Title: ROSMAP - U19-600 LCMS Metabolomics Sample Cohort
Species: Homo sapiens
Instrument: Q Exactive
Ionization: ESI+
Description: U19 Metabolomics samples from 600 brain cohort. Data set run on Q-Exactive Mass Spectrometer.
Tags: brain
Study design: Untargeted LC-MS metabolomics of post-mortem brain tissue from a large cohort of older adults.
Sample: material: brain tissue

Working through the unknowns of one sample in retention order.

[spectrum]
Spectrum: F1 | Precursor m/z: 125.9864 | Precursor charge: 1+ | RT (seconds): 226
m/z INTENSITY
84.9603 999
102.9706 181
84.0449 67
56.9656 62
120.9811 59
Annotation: Reads as calcium adduct ion (CaC3H4NO2+). Confidence 0.65.

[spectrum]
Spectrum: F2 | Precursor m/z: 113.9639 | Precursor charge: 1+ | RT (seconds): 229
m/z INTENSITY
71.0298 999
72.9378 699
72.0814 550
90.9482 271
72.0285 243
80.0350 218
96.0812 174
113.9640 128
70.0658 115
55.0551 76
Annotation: Not annotated.

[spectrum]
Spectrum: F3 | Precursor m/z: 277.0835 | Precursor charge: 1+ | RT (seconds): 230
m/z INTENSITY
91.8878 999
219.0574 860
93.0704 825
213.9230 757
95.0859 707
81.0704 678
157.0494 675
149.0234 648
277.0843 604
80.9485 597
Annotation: Fragments with one fitting formula: 149.0234 C8H5O3+, 95.0859 C7H11+, 93.0704 C7H9+, 81.0704 C6H9+. Possible markers: 149.0234 (phthalate).

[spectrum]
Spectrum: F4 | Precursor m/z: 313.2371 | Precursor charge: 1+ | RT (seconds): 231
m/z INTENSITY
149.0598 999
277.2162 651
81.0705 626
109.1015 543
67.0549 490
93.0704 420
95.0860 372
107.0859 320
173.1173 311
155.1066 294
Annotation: Likely formula C18H32O4 ([M+H]+, ion C18H33O4+). Confidence 0.76.
Annotated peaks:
- 277.2162 C18H29O2+ (2 H2O lost)
- 173.1173 C9H17O3+
- 155.1066 C9H15O2+
- 149.0598 C9H9O2+
- 109.1015 C8H13+
- 107.0859 C8H11+
- 95.0860 C7H11+
- 93.0704 C7H9+
- 81.0705 C6H9+
- 67.0549 C5H7+

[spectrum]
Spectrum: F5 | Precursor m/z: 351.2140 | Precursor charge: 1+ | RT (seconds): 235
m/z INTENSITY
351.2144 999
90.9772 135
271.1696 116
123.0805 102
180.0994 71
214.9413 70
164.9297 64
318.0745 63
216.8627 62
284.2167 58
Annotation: Ion formula C18H32NaO5+; adduct and structure open. This ion alone may not settle the call.

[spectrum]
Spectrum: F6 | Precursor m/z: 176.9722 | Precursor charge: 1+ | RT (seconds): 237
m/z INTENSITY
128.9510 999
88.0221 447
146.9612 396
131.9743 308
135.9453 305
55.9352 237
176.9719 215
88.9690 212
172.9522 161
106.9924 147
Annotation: Reads as inorganic or metal-containing ion. Confidence 0.80.

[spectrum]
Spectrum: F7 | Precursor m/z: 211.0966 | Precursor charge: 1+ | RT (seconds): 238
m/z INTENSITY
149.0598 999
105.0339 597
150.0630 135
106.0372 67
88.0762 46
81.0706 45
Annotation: [M+H]+ of C11H14O4, probably 2-(2-Hydroxyethoxy)ethyl benzoate, O=C(OCCOCCO)c1ccccc1. Class: Benzene and substituted derivatives. Confidence 0.73.
Annotated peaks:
- 149.0598 C9H9O2+ (*CCOC(=O)c1ccccc1)
- 105.0339 C7H5O+ benzoyl
- 81.0706 C6H9+
Chance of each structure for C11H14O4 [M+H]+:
- 0.73 2-(2-Hydroxyethoxy)ethyl benzoate, O=C(OCCOCCO)c1ccccc1
- 0.27 something else

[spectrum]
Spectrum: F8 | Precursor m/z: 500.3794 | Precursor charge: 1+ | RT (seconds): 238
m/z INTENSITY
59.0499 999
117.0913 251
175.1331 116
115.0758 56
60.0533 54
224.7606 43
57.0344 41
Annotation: [M+NH4]+ of C24H50O9, probably PPG (8), CC(O)COC(C)COC(C)COC(C)COC(C)COC(C)COC(C)COC(C)CO. Class: Organooxygen compounds. Confidence 0.70.
Annotated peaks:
- 175.1331 C9H19O3+
- 117.0913 C6H13O2+
- 115.0758 C6H11O2+
- 59.0499 C3H7O+
- 57.0344 C3H5O+
Chance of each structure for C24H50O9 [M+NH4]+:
- 0.70 PPG (8), CC(O)COC(C)COC(C)COC(C)COC(C)COC(C)COC(C)COC(C)CO
- 0.06 CC(O)COC(C)COC(C)COC(C)COCC(C)OCC(C)OCC(C)OCC(C)O
- 0.24 something else

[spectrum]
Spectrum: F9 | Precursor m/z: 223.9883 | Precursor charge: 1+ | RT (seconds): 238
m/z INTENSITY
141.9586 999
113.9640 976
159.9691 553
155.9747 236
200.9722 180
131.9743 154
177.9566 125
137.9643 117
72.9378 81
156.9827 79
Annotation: Reads as inorganic or metal-containing ion. Confidence 0.80.

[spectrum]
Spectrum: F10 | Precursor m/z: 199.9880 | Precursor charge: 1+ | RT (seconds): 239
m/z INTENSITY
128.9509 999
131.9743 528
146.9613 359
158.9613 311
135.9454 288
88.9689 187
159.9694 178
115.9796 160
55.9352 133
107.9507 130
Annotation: Reads as inorganic or metal-containing ion. Confidence 0.80.

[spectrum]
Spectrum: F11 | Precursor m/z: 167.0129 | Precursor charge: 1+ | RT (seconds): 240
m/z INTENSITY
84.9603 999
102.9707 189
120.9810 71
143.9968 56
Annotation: Reads as inorganic or metal-containing ion. Confidence 0.80.

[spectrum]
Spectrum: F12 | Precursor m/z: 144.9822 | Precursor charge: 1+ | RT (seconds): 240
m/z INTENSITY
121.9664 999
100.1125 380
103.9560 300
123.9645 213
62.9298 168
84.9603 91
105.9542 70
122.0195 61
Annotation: Reads as inorganic or metal-containing ion. Confidence 0.80.

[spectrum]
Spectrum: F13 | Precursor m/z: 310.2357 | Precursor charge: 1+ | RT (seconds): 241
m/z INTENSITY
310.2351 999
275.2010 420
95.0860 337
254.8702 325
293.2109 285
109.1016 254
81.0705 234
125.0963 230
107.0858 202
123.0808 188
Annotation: Best ion formula, uncertain: C16H33NNaO3+. This ion alone may not settle the call. Confidence 0.90.
Annotated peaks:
- 310.2351 precursor
- 125.0963 C8H13O+
- 123.0808 C8H11O+
- 109.1016 C8H13+
- 107.0858 C8H11+
- 95.0860 C7H11+
- 81.0705 C6H9+

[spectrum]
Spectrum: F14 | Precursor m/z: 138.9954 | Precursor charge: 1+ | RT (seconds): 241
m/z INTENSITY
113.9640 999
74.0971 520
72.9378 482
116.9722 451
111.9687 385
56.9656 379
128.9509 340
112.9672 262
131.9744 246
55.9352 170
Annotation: Reads as inorganic or metal-containing ion. Confidence 0.80.

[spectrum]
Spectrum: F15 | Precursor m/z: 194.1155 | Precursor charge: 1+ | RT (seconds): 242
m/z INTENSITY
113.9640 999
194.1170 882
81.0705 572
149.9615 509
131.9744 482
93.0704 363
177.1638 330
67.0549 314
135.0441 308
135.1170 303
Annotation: Best ion formula, uncertain: C9H17NNaO2+. This ion alone may not settle the call. Some main peaks are unassigned, so the spectrum may be mixed.
